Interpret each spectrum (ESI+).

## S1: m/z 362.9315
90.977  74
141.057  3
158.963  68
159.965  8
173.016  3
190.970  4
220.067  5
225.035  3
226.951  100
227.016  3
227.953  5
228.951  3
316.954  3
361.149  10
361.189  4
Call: Probably not a sample metabolite as such: salt cluster ion, C2H9O10SNa6+. Confidence 0.97. RT = 629 s

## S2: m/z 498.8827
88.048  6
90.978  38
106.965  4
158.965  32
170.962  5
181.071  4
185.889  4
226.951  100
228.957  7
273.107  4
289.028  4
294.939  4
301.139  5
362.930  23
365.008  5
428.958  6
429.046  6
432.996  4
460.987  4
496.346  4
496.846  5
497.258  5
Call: Reads as inorganic or metal-containing ion. Confidence 0.80. RT = 628 s

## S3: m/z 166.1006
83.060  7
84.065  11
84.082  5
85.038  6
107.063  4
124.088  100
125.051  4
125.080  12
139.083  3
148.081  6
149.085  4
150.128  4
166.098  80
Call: Unassigned. RT = 625 s

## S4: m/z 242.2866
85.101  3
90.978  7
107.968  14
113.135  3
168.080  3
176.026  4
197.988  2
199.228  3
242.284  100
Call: Best ion formula, uncertain: C16H36N+. RT = 628 s

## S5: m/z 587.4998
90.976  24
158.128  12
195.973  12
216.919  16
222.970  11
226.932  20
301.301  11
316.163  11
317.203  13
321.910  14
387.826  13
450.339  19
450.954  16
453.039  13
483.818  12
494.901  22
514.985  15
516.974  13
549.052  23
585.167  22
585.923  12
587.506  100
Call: Best ion formula, uncertain: C36H68NaO4+. This ion alone may not settle the call. RT = 626 s

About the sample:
MS platform: impact
Study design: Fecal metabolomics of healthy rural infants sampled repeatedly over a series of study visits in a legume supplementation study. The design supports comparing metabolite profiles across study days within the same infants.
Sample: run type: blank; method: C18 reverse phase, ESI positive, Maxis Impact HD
Project: Malawi Legume Study
Accession: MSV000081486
